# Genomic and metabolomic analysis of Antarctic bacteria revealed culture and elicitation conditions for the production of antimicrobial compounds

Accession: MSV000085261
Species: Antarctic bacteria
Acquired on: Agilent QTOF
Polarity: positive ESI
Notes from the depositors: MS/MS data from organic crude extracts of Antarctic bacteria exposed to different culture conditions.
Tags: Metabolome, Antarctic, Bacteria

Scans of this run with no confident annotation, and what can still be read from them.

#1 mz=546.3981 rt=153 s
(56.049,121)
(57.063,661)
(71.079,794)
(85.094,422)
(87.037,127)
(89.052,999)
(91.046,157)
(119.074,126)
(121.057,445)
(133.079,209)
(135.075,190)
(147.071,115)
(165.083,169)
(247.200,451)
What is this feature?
Tentative composition C29H56NO8+. A better scan would help confirm this. Some main peaks are unassigned, so the spectrum may be mixed.

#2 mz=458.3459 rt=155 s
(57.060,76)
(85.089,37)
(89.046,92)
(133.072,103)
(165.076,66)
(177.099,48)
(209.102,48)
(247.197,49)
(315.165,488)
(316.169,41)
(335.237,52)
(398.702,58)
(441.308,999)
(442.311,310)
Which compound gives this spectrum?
Tentative composition C25H48NO6+. Another ion of the same compound would help confirm this.

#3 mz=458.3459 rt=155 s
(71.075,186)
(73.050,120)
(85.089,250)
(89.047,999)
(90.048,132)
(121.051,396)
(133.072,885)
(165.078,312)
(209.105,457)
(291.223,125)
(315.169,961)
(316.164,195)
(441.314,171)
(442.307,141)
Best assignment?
Tentative composition C25H48NO6+. Another ion of the same compound would help confirm this.
Annotated peaks: m/z 121.051 C4H9O4+

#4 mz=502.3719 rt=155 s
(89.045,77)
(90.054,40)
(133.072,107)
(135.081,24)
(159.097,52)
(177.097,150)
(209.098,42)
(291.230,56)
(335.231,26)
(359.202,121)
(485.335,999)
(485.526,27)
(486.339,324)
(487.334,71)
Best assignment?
Tentative composition C27H52NO7+. A better scan would help confirm this.

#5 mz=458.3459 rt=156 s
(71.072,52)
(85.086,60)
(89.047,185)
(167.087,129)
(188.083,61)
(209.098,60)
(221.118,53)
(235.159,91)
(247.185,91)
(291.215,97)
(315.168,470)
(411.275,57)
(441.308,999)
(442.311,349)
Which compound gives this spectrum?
Tentative composition C25H48NO6+. Another ion of the same compound would help confirm this.

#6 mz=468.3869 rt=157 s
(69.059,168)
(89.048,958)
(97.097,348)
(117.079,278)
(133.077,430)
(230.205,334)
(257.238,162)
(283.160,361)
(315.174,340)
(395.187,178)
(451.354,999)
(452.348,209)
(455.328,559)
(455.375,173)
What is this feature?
Ion formula C24H54NO7+; adduct and structure open. A better scan would help confirm this.

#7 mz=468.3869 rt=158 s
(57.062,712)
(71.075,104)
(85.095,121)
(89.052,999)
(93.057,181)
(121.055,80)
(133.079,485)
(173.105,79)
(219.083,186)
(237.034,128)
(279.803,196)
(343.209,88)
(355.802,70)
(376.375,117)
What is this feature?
Tentative composition C24H54NO7+. A better scan would help confirm this. Some main peaks are unassigned, so the spectrum may be mixed.

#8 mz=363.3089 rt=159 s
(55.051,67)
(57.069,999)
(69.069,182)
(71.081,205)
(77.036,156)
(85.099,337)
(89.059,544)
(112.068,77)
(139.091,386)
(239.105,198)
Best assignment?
Likely 3,6,9,12-Tetraoxatetracosan-1-ol, CCCCCCCCCCCCOCCOCCOCCOCCO or a close isomer (C20H42O5, [M+H]+). Likely class: Organooxygen compounds. A better scan would help confirm this.
Annotated peaks: m/z 57.069 C4H9+ | m/z 69.069 C5H9+
Ranked candidates for C20H42O5 [M+H]+: 3,6,9,12-Tetraoxatetracosan-1-ol, CCCCCCCCCCCCOCCOCCOCCOCCO 0.42 | something else 0.58
